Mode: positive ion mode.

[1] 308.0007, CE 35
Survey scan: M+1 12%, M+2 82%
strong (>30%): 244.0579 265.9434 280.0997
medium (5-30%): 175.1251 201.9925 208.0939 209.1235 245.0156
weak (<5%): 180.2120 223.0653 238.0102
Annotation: Reads as inorganic or metal-containing ion. A better scan would help confirm this. (p = 0.78). tR 3393 s.

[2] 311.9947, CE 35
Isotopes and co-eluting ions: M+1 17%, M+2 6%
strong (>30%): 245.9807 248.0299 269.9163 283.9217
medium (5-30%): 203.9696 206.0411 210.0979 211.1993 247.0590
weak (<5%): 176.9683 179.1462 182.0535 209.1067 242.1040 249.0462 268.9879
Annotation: Reads as inorganic or metal-containing ion. A better scan would help confirm this. (p = 0.78). tR 3393 s.

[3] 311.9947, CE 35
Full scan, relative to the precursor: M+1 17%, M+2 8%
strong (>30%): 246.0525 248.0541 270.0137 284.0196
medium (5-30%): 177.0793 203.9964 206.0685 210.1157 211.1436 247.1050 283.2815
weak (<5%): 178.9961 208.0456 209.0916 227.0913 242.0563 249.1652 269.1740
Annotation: Reads as inorganic or metal-containing ion. A better scan would help confirm this. (p = 0.78). tR 3392 s.

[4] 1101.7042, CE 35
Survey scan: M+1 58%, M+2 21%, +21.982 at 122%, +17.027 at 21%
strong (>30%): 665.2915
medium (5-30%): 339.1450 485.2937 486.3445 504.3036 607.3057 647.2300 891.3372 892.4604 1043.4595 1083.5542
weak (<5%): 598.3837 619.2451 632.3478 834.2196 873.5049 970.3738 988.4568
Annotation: Tentatively Aureobasidin A, CCC(C)C1NC(=O)C2CCCN2C(=O)C(Cc2ccccc2)N(C)C(=O)C(Cc2ccccc2)NC(=O)C(C(C)C)N(C)C(=O)C(C(C)CC)OC(=O)C(C(C)(C)O)N(C)C(=O)C(CC(C)C)NC(=O)C(C(C)C)N(C)C1=O or a related isomer (C60H92N8O11, [M+H]+). Class: Peptidomimetics. A better scan would help confirm this. (p = 0.52). tR 3393 s.
Possible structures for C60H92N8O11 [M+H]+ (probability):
0.52 Aureobasidin A, CCC(C)C1NC(=O)C2CCCN2C(=O)C(Cc2ccccc2)N(C)C(=O)C(Cc2ccccc2)NC(=O)C(C(C)C)N(C)C(=O)C(C(C)CC)OC(=O)C(C(C)(C)O)N(C)C(=O)C(CC(C)C)NC(=O)C(C(C)C)N(C)C1=O
0.08 CCC(C)C1OC(=O)C(C(C)(C)O)N(C)C(=O)C(CC(C)C)NC(=O)C(C(C)C)N(C)C(=O)C(CC(C)C)NC(=O)C2CCCN2C(=O)C(Cc2ccccc2)N(C)C(=O)C(Cc2ccccc2)NC(=O)C(C(C)C)N(C)C1=O
0.05 CCC(C)C1N=C(O)C2CCCN2C(=O)C(C(O)c2ccccc2)N(C)C(=O)C(Cc2ccccc2)N=C(O)C(C(C)C)N(C)C(=O)C(C(C)CC)OC(=O)C(C(C)C)N(C)C(=O)C(CC(C)C)N=C(O)C(C(C)C)N(C)C1=O
0.04 CCC(C)C1NC(=O)C2CCCN2C(=O)C(Cc2ccccc2)N(C)C(=O)C(Cc2ccccc2)NC(=O)C(C(C)C)N(C)C(=O)C(C(C)CC)OC(=O)C(C(O)CC)N(C)C(=O)C(CC(C)C)NC(=O)C(C(C)C)N(C)C1=O
0.04 CCC(C)C1NC(=O)C2CCCN2C(=O)C(Cc2ccccc2)N(C)C(=O)C(Cc2ccccc2)NC(=O)C(C(C)C)N(C)C(=O)C(C(C)CC)OC(=O)C(C(C)CO)N(C)C(=O)C(CC(C)C)NC(=O)C(C(C)C)N(C)C1=O
0.27 none of these

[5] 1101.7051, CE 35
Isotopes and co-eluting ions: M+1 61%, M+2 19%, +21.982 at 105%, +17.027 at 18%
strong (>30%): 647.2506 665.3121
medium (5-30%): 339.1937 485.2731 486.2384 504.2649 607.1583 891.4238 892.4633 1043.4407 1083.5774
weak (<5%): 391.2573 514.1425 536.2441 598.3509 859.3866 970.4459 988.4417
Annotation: Tentatively Aureobasidin A, CCC(C)C1NC(=O)C2CCCN2C(=O)C(Cc2ccccc2)N(C)C(=O)C(Cc2ccccc2)NC(=O)C(C(C)C)N(C)C(=O)C(C(C)CC)OC(=O)C(C(C)(C)O)N(C)C(=O)C(CC(C)C)NC(=O)C(C(C)C)N(C)C1=O or a related isomer (C60H92N8O11, [M+H]+). Class: Peptidomimetics. A better scan would help confirm this. (p = 0.52). tR 3392 s.
Assigned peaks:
m/z 607.1583 C26H23N8O10+
Possible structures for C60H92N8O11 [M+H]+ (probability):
0.52 Aureobasidin A, CCC(C)C1NC(=O)C2CCCN2C(=O)C(Cc2ccccc2)N(C)C(=O)C(Cc2ccccc2)NC(=O)C(C(C)C)N(C)C(=O)C(C(C)CC)OC(=O)C(C(C)(C)O)N(C)C(=O)C(CC(C)C)NC(=O)C(C(C)C)N(C)C1=O
0.09 CCC(C)C1OC(=O)C(C(C)(C)O)N(C)C(=O)C(CC(C)C)NC(=O)C(C(C)C)N(C)C(=O)C(CC(C)C)NC(=O)C2CCCN2C(=O)C(Cc2ccccc2)N(C)C(=O)C(Cc2ccccc2)NC(=O)C(C(C)C)N(C)C1=O
0.06 CCC(C)C1N=C(O)C2CCCN2C(=O)C(C(O)c2ccccc2)N(C)C(=O)C(Cc2ccccc2)N=C(O)C(C(C)C)N(C)C(=O)C(C(C)CC)OC(=O)C(C(C)C)N(C)C(=O)C(CC(C)C)N=C(O)C(C(C)C)N(C)C1=O
0.05 CCC(C)C1NC(=O)C2CCCN2C(=O)C(Cc2ccccc2)N(C)C(=O)C(Cc2ccccc2)NC(=O)C(C(C)C)N(C)C(=O)C(C(C)CC)OC(=O)C(C(O)CC)N(C)C(=O)C(CC(C)C)NC(=O)C(C(C)C)N(C)C1=O
0.04 CCC(C)C1NC(=O)C2CCCN2C(=O)C(Cc2ccccc2)N(C)C(=O)C(Cc2ccccc2)NC(=O)C(C(C)C)N(C)C(=O)C(C(C)CC)OC(=O)C(C(C)CO)N(C)C(=O)C(CC(C)C)NC(=O)C(C(C)C)N(C)C1=O
0.24 none of these

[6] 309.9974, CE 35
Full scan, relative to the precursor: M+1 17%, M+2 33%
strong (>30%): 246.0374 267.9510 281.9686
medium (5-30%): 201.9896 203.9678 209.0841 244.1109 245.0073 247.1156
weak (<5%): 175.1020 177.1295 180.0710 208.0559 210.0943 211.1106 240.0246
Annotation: Reads as inorganic or metal-containing ion. A better scan would help confirm this. (p = 0.78). tR 3394 s.

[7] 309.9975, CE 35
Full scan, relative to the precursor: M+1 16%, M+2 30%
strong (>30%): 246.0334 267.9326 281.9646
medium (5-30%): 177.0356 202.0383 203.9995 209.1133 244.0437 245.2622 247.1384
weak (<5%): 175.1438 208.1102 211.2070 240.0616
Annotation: Reads as inorganic or metal-containing ion. A better scan would help confirm this. (p = 0.78). tR 3393 s.

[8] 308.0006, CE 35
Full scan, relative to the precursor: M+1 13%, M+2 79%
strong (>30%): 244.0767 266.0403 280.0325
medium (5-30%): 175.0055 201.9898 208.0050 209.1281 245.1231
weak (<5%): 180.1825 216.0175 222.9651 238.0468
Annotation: Reads as inorganic or metal-containing ion. A better scan would help confirm this. (p = 0.78). tR 3394 s.

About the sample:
Species named by the depositors: Brassica oleracea var. capitata
Mass spectrometer: LTQ-FT (Thermo Fisher Scientific)
Sample: tissue: leaf; organism: Brassica oleracea var. capitata; cultivar: Kanroku
Data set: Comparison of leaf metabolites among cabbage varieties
